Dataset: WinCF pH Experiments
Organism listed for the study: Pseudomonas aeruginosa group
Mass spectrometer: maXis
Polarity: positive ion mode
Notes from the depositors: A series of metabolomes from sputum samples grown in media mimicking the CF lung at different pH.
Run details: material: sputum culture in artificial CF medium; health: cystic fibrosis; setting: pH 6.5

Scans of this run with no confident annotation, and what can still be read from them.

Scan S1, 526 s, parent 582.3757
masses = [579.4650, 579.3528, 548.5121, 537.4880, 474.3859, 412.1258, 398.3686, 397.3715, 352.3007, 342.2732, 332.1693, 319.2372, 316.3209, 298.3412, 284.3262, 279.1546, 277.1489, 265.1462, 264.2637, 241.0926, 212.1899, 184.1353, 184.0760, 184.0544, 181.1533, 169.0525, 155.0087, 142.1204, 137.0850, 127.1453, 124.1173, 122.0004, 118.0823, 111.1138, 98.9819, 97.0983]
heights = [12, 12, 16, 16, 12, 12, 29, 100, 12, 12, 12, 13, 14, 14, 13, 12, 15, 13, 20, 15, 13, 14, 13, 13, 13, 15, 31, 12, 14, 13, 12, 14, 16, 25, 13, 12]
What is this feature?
Tentative composition C28H57NO9P+. A better scan would help confirm this.

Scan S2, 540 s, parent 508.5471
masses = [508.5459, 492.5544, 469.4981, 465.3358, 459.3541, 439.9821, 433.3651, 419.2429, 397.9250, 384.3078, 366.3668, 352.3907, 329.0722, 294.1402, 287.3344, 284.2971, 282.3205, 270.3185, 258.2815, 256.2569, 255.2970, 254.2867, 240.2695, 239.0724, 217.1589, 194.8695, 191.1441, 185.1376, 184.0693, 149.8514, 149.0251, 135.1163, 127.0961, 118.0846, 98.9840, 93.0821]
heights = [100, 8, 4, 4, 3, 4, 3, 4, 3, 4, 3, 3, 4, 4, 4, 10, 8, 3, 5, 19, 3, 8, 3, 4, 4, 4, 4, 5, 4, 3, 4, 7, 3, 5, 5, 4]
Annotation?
Tentative composition C34H70NO+. A better scan would help confirm this.

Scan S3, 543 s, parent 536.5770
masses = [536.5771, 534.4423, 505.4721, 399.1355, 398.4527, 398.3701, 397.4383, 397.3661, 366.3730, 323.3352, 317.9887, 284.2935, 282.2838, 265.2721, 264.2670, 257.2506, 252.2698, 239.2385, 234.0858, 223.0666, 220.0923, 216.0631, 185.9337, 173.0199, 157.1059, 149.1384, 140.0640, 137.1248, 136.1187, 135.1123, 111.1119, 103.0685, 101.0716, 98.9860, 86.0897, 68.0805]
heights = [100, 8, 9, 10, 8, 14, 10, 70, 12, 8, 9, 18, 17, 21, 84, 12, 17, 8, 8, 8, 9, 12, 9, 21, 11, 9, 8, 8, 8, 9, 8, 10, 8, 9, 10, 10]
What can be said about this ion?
Tentative composition C36H74NO+.

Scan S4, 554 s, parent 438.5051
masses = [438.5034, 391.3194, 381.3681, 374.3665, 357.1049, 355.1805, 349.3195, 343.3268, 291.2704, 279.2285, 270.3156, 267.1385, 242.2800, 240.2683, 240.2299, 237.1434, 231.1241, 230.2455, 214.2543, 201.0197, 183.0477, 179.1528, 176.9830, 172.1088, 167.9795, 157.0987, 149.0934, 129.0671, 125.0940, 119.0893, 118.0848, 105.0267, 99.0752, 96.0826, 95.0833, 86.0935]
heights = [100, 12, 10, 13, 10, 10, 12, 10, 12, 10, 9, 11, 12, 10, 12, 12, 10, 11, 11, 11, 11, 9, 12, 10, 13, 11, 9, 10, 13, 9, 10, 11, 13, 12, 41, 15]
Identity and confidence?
Tentative composition C30H64N+. A better scan would help confirm this. Much of the strong signal is not assigned to this ion.

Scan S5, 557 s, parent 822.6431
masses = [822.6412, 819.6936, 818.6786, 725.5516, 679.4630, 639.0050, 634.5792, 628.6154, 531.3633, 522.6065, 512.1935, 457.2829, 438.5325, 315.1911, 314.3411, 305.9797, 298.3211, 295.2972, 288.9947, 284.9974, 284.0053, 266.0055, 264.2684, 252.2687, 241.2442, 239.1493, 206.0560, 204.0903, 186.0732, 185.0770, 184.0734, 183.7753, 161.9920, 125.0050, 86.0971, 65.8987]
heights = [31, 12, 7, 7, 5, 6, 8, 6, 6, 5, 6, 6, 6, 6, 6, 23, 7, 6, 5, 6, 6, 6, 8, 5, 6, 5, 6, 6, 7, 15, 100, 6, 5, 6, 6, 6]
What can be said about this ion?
Likely the lipid PC O-40:5 (C48H88NO7P, [M+H]+). A better scan would help confirm this. Confidence 0.72.
Peaks:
  86.0971 C5H12N+
  252.2687 C17H34N+
  264.2684 C18H34N+
  314.3411 C20H44NO+
  315.1911 C13H32O6P+
  634.5792 C40H76NO4+
  822.6412 C48H89NO7P+ (precursor)

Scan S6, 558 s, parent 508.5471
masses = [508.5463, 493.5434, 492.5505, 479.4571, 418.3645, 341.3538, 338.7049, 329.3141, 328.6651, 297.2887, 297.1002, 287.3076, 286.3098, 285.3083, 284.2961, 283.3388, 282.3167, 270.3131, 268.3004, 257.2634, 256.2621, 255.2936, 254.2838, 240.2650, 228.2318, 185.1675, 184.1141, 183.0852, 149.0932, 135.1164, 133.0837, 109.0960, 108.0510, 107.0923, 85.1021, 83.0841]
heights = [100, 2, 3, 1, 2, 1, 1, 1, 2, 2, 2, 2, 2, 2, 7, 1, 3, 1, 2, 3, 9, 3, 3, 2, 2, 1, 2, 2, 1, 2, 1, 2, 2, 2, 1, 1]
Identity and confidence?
Tentative composition C34H70NO+. A better scan would help confirm this.

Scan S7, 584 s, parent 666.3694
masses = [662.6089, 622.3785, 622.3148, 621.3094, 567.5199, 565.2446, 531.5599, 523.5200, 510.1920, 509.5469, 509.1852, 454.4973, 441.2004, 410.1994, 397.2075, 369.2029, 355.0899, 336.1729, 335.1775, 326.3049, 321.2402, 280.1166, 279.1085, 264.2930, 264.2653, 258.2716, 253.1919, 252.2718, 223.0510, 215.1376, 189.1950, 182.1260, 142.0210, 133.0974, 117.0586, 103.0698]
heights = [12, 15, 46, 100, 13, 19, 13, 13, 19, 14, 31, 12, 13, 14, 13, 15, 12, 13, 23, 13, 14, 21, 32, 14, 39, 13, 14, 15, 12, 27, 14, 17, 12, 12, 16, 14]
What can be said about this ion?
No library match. No confident formula. Mass differences fit CO2 to 622.3785, C2H7N to 621.3094.

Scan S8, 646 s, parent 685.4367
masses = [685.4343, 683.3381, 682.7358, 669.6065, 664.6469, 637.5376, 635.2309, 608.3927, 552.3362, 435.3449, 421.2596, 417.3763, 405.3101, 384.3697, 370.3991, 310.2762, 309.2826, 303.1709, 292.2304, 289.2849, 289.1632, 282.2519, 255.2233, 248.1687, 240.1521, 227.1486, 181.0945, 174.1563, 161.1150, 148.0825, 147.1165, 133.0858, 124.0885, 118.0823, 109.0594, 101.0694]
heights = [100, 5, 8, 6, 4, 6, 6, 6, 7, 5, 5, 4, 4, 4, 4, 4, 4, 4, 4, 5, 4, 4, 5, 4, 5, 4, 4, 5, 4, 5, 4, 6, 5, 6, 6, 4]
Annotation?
Tentative composition C42H63NaO4P+. Another ion of the same compound would help confirm this.

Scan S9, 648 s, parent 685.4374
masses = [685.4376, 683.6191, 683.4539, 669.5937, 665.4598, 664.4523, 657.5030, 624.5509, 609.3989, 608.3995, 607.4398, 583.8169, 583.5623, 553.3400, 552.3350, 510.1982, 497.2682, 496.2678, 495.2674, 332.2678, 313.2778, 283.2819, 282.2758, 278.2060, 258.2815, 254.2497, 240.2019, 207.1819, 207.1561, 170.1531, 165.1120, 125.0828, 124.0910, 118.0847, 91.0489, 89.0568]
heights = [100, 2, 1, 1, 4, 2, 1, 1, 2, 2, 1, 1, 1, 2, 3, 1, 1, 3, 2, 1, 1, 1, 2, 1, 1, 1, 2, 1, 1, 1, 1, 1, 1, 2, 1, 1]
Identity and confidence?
The ion is C42H63NaO4P+. Another ion of the same compound would help confirm this.

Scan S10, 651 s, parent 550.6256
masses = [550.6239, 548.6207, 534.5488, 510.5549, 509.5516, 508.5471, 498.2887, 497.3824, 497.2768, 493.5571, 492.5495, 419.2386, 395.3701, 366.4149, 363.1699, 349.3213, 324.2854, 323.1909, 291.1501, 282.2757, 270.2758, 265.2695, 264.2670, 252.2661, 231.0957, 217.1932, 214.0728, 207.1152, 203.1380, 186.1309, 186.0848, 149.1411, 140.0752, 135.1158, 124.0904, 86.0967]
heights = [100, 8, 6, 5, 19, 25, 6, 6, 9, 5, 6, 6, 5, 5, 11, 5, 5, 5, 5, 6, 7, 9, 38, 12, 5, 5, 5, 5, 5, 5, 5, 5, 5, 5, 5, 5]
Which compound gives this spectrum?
Tentative composition C38H80N+. A better scan would help confirm this.

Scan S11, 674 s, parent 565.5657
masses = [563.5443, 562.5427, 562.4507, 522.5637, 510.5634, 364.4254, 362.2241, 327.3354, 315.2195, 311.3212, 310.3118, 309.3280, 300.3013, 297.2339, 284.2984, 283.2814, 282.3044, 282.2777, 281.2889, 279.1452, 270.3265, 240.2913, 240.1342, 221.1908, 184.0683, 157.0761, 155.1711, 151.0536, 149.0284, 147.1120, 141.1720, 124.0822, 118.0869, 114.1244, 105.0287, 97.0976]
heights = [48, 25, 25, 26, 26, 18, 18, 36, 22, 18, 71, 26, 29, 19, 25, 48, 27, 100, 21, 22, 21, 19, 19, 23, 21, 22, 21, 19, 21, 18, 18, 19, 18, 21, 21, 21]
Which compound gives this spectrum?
Tentative composition C36H73N2O2+. A better scan would help confirm this.

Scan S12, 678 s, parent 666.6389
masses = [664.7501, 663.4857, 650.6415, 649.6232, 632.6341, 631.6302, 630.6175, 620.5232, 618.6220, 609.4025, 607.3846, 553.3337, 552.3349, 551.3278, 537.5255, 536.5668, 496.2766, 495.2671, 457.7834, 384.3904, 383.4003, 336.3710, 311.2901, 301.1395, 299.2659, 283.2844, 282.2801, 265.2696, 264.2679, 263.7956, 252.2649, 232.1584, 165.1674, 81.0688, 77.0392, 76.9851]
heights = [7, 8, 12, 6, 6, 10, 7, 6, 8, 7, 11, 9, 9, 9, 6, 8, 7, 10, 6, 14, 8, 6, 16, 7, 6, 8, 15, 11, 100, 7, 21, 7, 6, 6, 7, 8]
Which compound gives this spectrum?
Likely the lipid Cer 42:1;O3 (C42H83NO4, [M+H]+). Confidence 0.75.
Peaks:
  77.0392 C6H5+
  81.0688 C6H9+
  264.2679 C18H34N+
  282.2801 C18H36NO+
  537.5255 C35H69O3+
  630.6175 C42H80NO2+

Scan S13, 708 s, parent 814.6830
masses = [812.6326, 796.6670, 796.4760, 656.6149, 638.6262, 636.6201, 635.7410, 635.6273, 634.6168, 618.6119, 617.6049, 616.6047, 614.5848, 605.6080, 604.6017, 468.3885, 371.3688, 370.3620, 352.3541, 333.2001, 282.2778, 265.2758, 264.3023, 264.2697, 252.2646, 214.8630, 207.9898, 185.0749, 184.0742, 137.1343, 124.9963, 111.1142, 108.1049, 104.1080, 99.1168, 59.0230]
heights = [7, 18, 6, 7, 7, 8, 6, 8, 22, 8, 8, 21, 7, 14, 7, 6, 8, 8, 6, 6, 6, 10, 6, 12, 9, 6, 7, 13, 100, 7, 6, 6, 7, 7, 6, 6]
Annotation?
A weak lead: SM 41:3;O2, C46H89N2O6P, [M+NH4]+. Confidence 0.58.
Peaks:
  99.1168 C7H15+
  264.2697 C18H34N+
  282.2778 C18H36NO+
  371.3688 C27H47+
  604.6017 C40H78NO2+
  616.6047 C41H78NO2+
  617.6049 C45H77+
  638.6262 C44H80NO+
  796.6670 C46H91N3O5P+

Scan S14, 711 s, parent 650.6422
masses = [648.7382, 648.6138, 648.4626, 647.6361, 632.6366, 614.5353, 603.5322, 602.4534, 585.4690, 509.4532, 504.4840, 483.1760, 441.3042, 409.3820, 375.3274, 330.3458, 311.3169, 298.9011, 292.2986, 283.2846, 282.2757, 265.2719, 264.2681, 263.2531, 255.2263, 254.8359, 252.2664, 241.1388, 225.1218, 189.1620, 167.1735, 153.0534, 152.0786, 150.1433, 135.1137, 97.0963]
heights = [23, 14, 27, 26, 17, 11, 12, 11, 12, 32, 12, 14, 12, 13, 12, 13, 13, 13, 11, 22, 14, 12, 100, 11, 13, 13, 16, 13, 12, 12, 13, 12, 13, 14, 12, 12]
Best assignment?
A weak lead: Cer 42:1;O2, C42H83NO3, [M+H]+. Much of the strong signal is not assigned to this ion.

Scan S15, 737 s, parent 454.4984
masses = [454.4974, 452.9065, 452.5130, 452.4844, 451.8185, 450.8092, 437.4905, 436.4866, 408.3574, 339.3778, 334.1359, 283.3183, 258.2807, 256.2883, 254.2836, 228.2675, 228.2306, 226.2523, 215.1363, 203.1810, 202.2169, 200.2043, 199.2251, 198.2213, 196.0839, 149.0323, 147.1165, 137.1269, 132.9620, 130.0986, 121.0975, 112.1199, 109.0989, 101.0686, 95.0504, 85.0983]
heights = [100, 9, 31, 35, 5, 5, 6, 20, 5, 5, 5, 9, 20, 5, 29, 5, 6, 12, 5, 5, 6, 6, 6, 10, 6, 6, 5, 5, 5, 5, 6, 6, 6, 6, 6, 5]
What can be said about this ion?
Tentative composition C30H64NO+.

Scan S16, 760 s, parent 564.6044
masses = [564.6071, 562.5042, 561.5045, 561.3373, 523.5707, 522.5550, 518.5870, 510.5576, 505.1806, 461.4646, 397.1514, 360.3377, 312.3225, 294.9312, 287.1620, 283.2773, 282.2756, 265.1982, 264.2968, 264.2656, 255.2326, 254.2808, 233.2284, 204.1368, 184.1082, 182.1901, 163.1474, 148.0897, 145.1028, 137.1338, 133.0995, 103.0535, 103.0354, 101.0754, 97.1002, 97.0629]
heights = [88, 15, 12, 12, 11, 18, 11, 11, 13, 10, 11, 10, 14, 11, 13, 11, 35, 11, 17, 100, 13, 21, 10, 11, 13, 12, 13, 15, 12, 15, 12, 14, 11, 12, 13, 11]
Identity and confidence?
Tentative composition C38H78NO+. A better scan would help confirm this. Much of the strong signal is not assigned to this ion.
